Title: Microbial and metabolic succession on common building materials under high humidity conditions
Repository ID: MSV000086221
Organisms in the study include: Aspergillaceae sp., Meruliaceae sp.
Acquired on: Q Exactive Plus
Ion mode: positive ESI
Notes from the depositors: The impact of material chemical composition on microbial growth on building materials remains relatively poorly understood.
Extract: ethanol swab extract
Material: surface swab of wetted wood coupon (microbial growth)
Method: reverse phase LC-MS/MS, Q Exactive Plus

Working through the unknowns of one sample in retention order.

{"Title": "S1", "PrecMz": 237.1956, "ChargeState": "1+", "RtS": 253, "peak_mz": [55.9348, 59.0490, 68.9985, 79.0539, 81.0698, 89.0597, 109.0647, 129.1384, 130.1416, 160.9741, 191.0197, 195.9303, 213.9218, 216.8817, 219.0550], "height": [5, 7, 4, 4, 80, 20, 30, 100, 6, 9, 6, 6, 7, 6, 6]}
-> Likely formula C14H24N2O ([M+H]+, ion C14H25N2O+).

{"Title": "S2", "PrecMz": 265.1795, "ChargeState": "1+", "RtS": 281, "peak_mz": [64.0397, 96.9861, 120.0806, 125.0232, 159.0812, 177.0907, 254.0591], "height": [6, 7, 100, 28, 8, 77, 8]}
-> By mass alone: 125.0232 C6H5O3+. No confident formula. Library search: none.

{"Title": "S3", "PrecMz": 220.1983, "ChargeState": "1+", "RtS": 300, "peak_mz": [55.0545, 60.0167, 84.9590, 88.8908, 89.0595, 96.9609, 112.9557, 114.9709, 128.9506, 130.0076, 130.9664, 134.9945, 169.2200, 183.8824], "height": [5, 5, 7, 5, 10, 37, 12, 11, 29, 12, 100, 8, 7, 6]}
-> No confident formula. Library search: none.
